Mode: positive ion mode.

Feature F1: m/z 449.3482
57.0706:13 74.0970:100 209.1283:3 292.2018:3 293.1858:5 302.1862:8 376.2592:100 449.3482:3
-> Tentative formulas, best first: C25H45N4O3+, score 0.66. The first would be C25H44N4O3 as [M+H]+. Assuming C25H45N4O3+: fragments: 376.2592 C21H34N3O3+, 293.1858 C16H25N2O3+, 74.0970 C4H12N+, 57.0706 C4H9+. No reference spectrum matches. Observed at 4.9 min.

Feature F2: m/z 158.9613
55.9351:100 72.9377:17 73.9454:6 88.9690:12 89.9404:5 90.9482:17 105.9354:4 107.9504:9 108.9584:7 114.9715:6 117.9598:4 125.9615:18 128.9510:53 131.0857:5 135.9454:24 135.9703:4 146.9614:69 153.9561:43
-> Reads as inorganic or metal-containing ion. Estimated probability 0.80. Observed at 4.9 min.

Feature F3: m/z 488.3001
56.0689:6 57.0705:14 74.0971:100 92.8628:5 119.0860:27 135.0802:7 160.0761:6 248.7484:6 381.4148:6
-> Tentative formulas, best first: C28H42NO6+, score 0.67. Assuming C28H42NO6+: peaks explained: 160.0761 C10H10NO+, 135.0802 C9H11O+, 119.0860 C9H11+, 74.0971 C4H12N+, 57.0705 C4H9+. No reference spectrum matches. Observed at 4.9 min.

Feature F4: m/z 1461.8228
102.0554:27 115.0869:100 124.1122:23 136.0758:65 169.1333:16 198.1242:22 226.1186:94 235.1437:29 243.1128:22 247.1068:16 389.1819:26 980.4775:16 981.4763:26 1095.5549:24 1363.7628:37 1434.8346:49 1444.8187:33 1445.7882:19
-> Ion C73H113N12O19+, likely [M+H]+ of C73H112N12O19; structure open. Class: Peptidomimetics. Estimated probability 0.83. Observed at 5.2 min.
Assigned peaks: 102.0554 = C4H8NO2+; 115.0869 = C5H11N2O+; 124.1122 = C8H14N+; 136.0758 = C8H10NO+; 169.1333 = C9H17N2O+; 198.1242 = C9H16N3O2+; 226.1186 = C10H16N3O3+; 235.1437 = C13H19N2O2+; 243.1128 = C14H15N2O2+; 1444.8187 = C73H112N12O18+•

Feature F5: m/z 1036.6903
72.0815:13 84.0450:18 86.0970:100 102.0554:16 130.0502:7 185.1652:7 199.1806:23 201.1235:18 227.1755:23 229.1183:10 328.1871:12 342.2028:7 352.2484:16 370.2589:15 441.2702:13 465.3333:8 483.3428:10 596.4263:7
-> Ion C53H94N7O13+, likely [M+H]+ of C53H93N7O13; structure open. Class: Peptidomimetics. Estimated probability 1.00. Observed at 5.5 min.
Structure candidates for C53H93N7O13 [M+H]+, most likely first: Surfactin C, CC(C)CCCCCCCCCC1CC(O)=NC(CCC(=O)O)C(O)=NC(CC(C)C)C(O)=NC(CC(C)C)C(O)=NC(C(C)C)C(O)=NC(CC(=O)O)C(O)=NC(CC(C)C)C(O)=NC(CC(C)C)C(=O)O1: 30%; CCCCCCCCCCCCC1CC(=O)NC(CCC(=O)O)C(=O)NC(CC(C)C)C(=O)NC(CC(C)C)C(=O)NC(C(C)C)C(=O)NC(CC(=O)O)C(=O)NC(CC(C)C)C(=O)NC(CC(C)C)C(=O)O1: 15%; CC(C)CCCCCCCCCCC1OC(=O)C(CC(C)C)NC(=O)C(CC(C)C)NC(=O)C(CC(=O)O)NC(=O)C(C(C)C)NC(=O)C(CC(C)C)NC(=O)C(CC(C)C)NC(=O)C(CCC(=O)O)NC1=O: 7%; CCC(C)CCCCCCCCC1CC(O)=NC(CCC(=O)O)C(O)=NC(CC(C)C)C(O)=NC(CC(C)C)C(O)=NC(C(C)C)C(O)=NC(CC(=O)O)C(O)=NC(CC(C)C)C(O)=NC(CC(C)C)C(=O)O1: 6%; CCC(C)CCCCCCCCC1CC(=O)NC(CCC(=O)O)C(=O)NC(CC(C)C)C(=O)NC(CC(C)C)C(=O)NC(C(C)C)C(=O)NC(CC(=O)O)C(=O)NC(CC(C)C)C(=O)NC(C(C)CC)C(=O)O1: 5%; none of these: 37%
Assigned peaks: 72.0815 = C4H10N+; 84.0450 = C4H6NO+; 86.0970 = C5H12N+; 102.0554 = C4H8NO2+; 130.0502 = C5H8NO3+; 185.1652 = C10H21N2O+; 199.1806 = C11H23N2O+; 201.1235 = C9H17N2O3+; 227.1755 = C12H23N2O2+; 229.1183 = C10H17N2O4+; 328.1871 = C15H26N3O5+; 352.2484 = C20H34NO4+; 370.2589 = C20H36NO5+; 483.3428 = C26H47N2O6+

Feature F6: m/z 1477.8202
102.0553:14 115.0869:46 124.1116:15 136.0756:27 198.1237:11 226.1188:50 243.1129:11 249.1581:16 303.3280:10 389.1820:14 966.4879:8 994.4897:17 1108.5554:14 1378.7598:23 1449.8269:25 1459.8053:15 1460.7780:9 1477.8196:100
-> Ion C73H113N12O20+, likely [M+H]+ of C73H112N12O20; structure open. Class: Peptidomimetics. Estimated probability 0.92. Observed at 4.9 min.
Structure candidates for C73H112N12O20 [M+H]+, most likely first: SNA-60-367-4, CCC1NC(=O)C(CCC(=O)O)NC(=O)C(C(C)O)NC(=O)C(NC(=O)C(CCCN)NC(=O)C(CCC(=O)O)NC(=O)CC(O)CCCCCCCCCCC(C)C)Cc2ccc(cc2)OC(=O)C(C(C)CC)NC(=O)C(Cc2ccc(O)cc2)NC(=O)C(CCC(N)=O)NC(=O)C2CCCN2C1=O: 16%; CCC(C)C1NC(=O)C(Cc2ccc(O)cc2)NC(=O)C(CCC(N)=O)NC(=O)C2CCCN2C(=O)C(C(C)C)NC(=O)C(CCC(=O)O)NC(=O)C(C(C)O)NC(=O)C(NC(=O)C(CCCN)NC(=O)C(CCC(=O)O)NC(=O)CC(O)CCCCCCCCCC(C)C)Cc2ccc(cc2)OC1=O (in silico): 10%; CCC(C)CCCCCCCCCCC(O)CC(=O)NC(CCC(=O)O)C(=O)NC(CCCN)C(=O)NC1Cc2ccc(cc2)OC(=O)C(C(C)CC)NC(=O)C(Cc2ccc(O)cc2)NC(=O)C(CCC(N)=O)NC(=O)C2CCCN2C(=O)C(C)NC(=O)C(CCC(=O)O)NC(=O)C(C(C)O)NC1=O: 6%; CCCCCCCCCCCC(C)CCC(O)C(=O)NC(CCC(=O)O)C(=O)NC(CCCN)C(=O)NC1Cc2ccc(cc2)OC(=O)C(C(C)CC)NC(=O)C(Cc2ccc(O)cc2)NC(=O)C(CCC(N)=O)NC(=O)C2CCCN2C(=O)C(C)NC(=O)C(CCC(=O)O)NC(=O)C(C(C)O)NC1=O: 6%; CCCCCCCCCCCCC(O)CC(=O)NC(CCC(=O)O)C(=O)NC(CCCN)C(=O)NC1Cc2ccc(cc2)OC(=O)C(C(C)CC)NC(=O)C(Cc2ccc(O)cc2)NC(=O)C(CCC(N)=O)NC(=O)C2CCCN2C(=O)C(C(C)C)NC(=O)C(CCC(=O)O)NC(=O)C(C(C)O)NC1=O (in silico): 4%; none of these: 58%
Assigned peaks: 102.0553 = C4H8NO2+; 115.0869 = C5H11N2O+; 124.1116 = C8H14N+; 136.0756 = C8H10NO+; 198.1237 = C9H16N3O2+; 226.1188 = C10H16N3O3+; 243.1129 = C14H15N2O2+; 249.1581 = C10H17N8+; 1378.7598 = C68H104N11O19+ (loss of C5H9NO); 1449.8269 = C72H113N12O19+ (loss of CO); 1459.8053 = C73H111N12O19+ (loss of H2O); 1477.8196 = C73H113N12O20+ precursor

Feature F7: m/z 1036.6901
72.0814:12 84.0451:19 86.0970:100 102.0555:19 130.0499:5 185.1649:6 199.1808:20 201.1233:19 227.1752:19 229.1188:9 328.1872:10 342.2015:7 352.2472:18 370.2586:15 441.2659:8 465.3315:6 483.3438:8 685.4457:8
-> Ion C53H94N7O13+, likely [M+H]+ of C53H93N7O13; structure open. Class: Peptidomimetics. Estimated probability 1.00. Observed at 5.2 min.
Structure candidates for C53H93N7O13 [M+H]+, most likely first: Surfactin C, CC(C)CCCCCCCCCC1CC(O)=NC(CCC(=O)O)C(O)=NC(CC(C)C)C(O)=NC(CC(C)C)C(O)=NC(C(C)C)C(O)=NC(CC(=O)O)C(O)=NC(CC(C)C)C(O)=NC(CC(C)C)C(=O)O1: 30%; CCCCCCCCCCCCC1CC(=O)NC(CCC(=O)O)C(=O)NC(CC(C)C)C(=O)NC(CC(C)C)C(=O)NC(C(C)C)C(=O)NC(CC(=O)O)C(=O)NC(CC(C)C)C(=O)NC(CC(C)C)C(=O)O1: 15%; CC(C)CCCCCCCCCCC1OC(=O)C(CC(C)C)NC(=O)C(CC(C)C)NC(=O)C(CC(=O)O)NC(=O)C(C(C)C)NC(=O)C(CC(C)C)NC(=O)C(CC(C)C)NC(=O)C(CCC(=O)O)NC1=O: 7%; CCC(C)CCCCCCCCC1CC(O)=NC(CCC(=O)O)C(O)=NC(CC(C)C)C(O)=NC(CC(C)C)C(O)=NC(C(C)C)C(O)=NC(CC(=O)O)C(O)=NC(CC(C)C)C(O)=NC(CC(C)C)C(=O)O1: 6%; CCC(C)CCCCCCCCC1CC(=O)NC(CCC(=O)O)C(=O)NC(CC(C)C)C(=O)NC(CC(C)C)C(=O)NC(C(C)C)C(=O)NC(CC(=O)O)C(=O)NC(CC(C)C)C(=O)NC(C(C)CC)C(=O)O1: 5%; none of these: 37%
Assigned peaks: 72.0814 = C4H10N+; 84.0451 = C4H6NO+; 86.0970 = C5H12N+; 102.0555 = C4H8NO2+; 130.0499 = C5H8NO3+; 185.1649 = C10H21N2O+; 199.1808 = C11H23N2O+; 201.1233 = C9H17N2O3+; 227.1752 = C12H23N2O2+; 229.1188 = C10H17N2O4+; 328.1872 = C15H26N3O5+; 352.2472 = C16H30N7O2+; 685.4457 = C39H61N2O8+

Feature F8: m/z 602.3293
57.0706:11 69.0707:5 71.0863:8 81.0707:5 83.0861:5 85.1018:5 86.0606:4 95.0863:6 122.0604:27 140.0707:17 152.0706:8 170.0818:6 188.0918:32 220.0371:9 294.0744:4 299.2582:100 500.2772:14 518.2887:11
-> Low-mass fragments fit 170.0818 C8H12NO3+, 122.0604 C7H8NO+, 95.0863 C7H11+, 71.0863 C5H11+, 57.0706 C4H9+. Tentative formulas, best first: C26H53NO12P+, score 0.26. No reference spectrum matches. Observed at 5.2 min.

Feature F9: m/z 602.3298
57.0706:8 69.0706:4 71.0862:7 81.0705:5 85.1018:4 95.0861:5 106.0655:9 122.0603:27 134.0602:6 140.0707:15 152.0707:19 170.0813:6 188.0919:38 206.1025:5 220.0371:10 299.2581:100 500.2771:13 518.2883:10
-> Low-mass fragments fit 122.0603 C7H8NO+, 106.0655 C7H8N+, 81.0705 C6H9+, 71.0862 C5H11+, 57.0706 C4H9+. Tentative formulas, best first: C26H53NO12P+, score 0.30. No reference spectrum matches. Observed at 5.1 min.

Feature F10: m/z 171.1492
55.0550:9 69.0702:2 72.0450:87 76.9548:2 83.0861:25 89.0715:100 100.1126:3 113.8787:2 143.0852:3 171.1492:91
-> Ion C9H19N2O+, likely [M+H]+ of C9H18N2O; structure open. Estimated probability 0.90. Observed at 4.6 min.
Structure candidates for C9H18N2O [M+H]+, most likely first: 3-Cyclohexyl-1,1-dimethylurea, CN(C)C(=O)NC1CCCCC1: 28%; none of these: 72%
Assigned peaks: 55.0550 = C4H7+ (loss of C5H12N2O); 72.0450 = C3H6NO+ (loss of C6H13N); 83.0861 = C6H11+ (loss of C3H8N2O); 89.0715 = C3H9N2O+ (loss of C6H10); 171.1492 = C9H19N2O+ precursor

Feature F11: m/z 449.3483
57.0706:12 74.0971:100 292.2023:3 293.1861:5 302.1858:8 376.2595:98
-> Tentative formulas, best first: C25H45N4O3+, score 0.68. The first would be C25H44N4O3 as [M+H]+. Assuming C25H45N4O3+: fragment formulas: 376.2595 C21H34N3O3+, 293.1861 C16H25N2O3+, 74.0971 C4H12N+, 57.0706 C4H9+. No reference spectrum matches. Observed at 5.0 min.

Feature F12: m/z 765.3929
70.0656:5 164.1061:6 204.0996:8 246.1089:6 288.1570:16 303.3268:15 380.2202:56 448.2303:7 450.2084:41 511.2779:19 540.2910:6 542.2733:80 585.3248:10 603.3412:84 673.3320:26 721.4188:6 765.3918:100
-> [M+Na]+ of C40H58N2O11; a weak lead is CC(C=CC=CC=CCNC(=O)C(CC(C)C)OC1OC(CO)C(O)C(O)C1O)=CC=CC=C(C)C(O)CC(=O)NC(C)=CC=CC=CC(C)C(=O)O or something close to it. Class: Fatty Acyls. Estimated probability 0.53. Observed at 4.7 min.
Structure candidates for C40H58N2O11 [M+Na]+, most likely first: CC(C=CC=CC=CCNC(=O)C(CC(C)C)OC1OC(CO)C(O)C(O)C1O)=CC=CC=C(C)C(O)CC(=O)NC(C)=CC=CC=CC(C)C(=O)O: 53%; none of these: 47%
Assigned peaks: 70.0656 = C4H8N+; 204.0996 = C10H15NNaO2+; 288.1570 = C15H23NNaO3+; 380.2202 = C22H31NNaO3+; 448.2303 = C22H35NNaO7+; 511.2779 = C27H40N2NaO6+; 542.2733 = C28H41NNaO8+; 603.3412 = C34H48N2NaO6+ (loss of C6H10O5); 765.3918 = C40H58N2NaO11+ precursor

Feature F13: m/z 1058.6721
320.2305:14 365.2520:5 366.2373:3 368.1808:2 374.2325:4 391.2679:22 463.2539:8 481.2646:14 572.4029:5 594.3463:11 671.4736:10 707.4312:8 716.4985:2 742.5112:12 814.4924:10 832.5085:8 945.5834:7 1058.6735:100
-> Ion C53H93N7NaO13+, likely [M+Na]+ of C53H93N7O13; structure open. Class: Peptidomimetics. Estimated probability 0.99. Observed at 5.4 min.
Structure candidates for C53H93N7O13 [M+Na]+, most likely first: Surfactin C, CC(C)CCCCCCCCCC1CC(O)=NC(CCC(=O)O)C(O)=NC(CC(C)C)C(O)=NC(CC(C)C)C(O)=NC(C(C)C)C(O)=NC(CC(=O)O)C(O)=NC(CC(C)C)C(O)=NC(CC(C)C)C(=O)O1: 30%; CC(C)CCCCCCCCCCC1OC(=O)C(CC(C)C)NC(=O)C(CC(C)C)NC(=O)C(CC(=O)O)NC(=O)C(C(C)C)NC(=O)C(CC(C)C)NC(=O)C(CC(C)C)NC(=O)C(CCC(=O)O)NC1=O: 10%; CCCCCCCCCCCCC1CC(=O)NC(CCC(=O)O)C(=O)NC(CC(C)C)C(=O)NC(CC(C)C)C(=O)NC(C(C)C)C(=O)NC(CC(=O)O)C(=O)NC(CC(C)C)C(=O)NC(CC(C)C)C(=O)O1: 10%; CCC(C)CCCCCCCCC1CC(O)=NC(CCC(=O)O)C(O)=NC(CC(C)C)C(O)=NC(CC(C)C)C(O)=NC(C(C)C)C(O)=NC(CC(=O)O)C(O)=NC(CC(C)C)C(O)=NC(CC(C)C)C(=O)O1: 6%; CCC(C)CCCCCCCCC1CC(=O)NC(CCC(=O)O)C(=O)NC(CC(C)C)C(=O)NC(CC(C)C)C(=O)NC(C(C)C)C(=O)NC(CC(=O)O)C(=O)NC(CC(C)C)C(=O)NC(C(C)CC)C(=O)O1: 6%; none of these: 38%

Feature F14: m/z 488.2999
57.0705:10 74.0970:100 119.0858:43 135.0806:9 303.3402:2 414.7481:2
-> Ion formula probably C28H42NO6+. This scan alone may not settle the call. Estimated probability 0.77. Observed at 5.3 min.
Assigned peaks: 57.0705 = C4H9+; 74.0970 = C4H12N+; 119.0858 = C9H11+; 135.0806 = C9H11O+

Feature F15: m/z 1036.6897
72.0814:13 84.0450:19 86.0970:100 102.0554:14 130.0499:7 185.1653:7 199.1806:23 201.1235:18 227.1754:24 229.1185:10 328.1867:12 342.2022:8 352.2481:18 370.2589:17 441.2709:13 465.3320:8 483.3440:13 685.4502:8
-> Ion C53H94N7O13+, likely [M+H]+ of C53H93N7O13; structure open. Class: Peptidomimetics. Estimated probability 1.00. Observed at 5.3 min.
Structure candidates for C53H93N7O13 [M+H]+, most likely first: Surfactin C, CC(C)CCCCCCCCCC1CC(O)=NC(CCC(=O)O)C(O)=NC(CC(C)C)C(O)=NC(CC(C)C)C(O)=NC(C(C)C)C(O)=NC(CC(=O)O)C(O)=NC(CC(C)C)C(O)=NC(CC(C)C)C(=O)O1: 30%; CCCCCCCCCCCCC1CC(=O)NC(CCC(=O)O)C(=O)NC(CC(C)C)C(=O)NC(CC(C)C)C(=O)NC(C(C)C)C(=O)NC(CC(=O)O)C(=O)NC(CC(C)C)C(=O)NC(CC(C)C)C(=O)O1: 15%; CC(C)CCCCCCCCCCC1OC(=O)C(CC(C)C)NC(=O)C(CC(C)C)NC(=O)C(CC(=O)O)NC(=O)C(C(C)C)NC(=O)C(CC(C)C)NC(=O)C(CC(C)C)NC(=O)C(CCC(=O)O)NC1=O: 7%; CCC(C)CCCCCCCCC1CC(O)=NC(CCC(=O)O)C(O)=NC(CC(C)C)C(O)=NC(CC(C)C)C(O)=NC(C(C)C)C(O)=NC(CC(=O)O)C(O)=NC(CC(C)C)C(O)=NC(CC(C)C)C(=O)O1: 6%; CCC(C)CCCCCCCCC1CC(=O)NC(CCC(=O)O)C(=O)NC(CC(C)C)C(=O)NC(CC(C)C)C(=O)NC(C(C)C)C(=O)NC(CC(=O)O)C(=O)NC(CC(C)C)C(=O)NC(C(C)CC)C(=O)O1: 5%; none of these: 37%
Assigned peaks: 72.0814 = C4H10N+; 84.0450 = C4H6NO+; 86.0970 = C5H12N+; 102.0554 = C4H8NO2+; 130.0499 = C5H8NO3+; 185.1653 = C10H21N2O+; 199.1806 = C11H23N2O+; 201.1235 = C9H17N2O3+; 227.1754 = C12H23N2O2+; 229.1185 = C10H17N2O4+; 328.1867 = C15H26N3O5+; 342.2022 = C16H28N3O5+; 352.2481 = C20H34NO4+; 370.2589 = C20H36NO5+

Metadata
Listed for the study as a whole: Botrytis cinerea, Bacillus subtilis
MS platform: Q Exactive HF
Run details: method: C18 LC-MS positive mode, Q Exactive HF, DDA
Study: Botrytis-Bacillus - Interaction
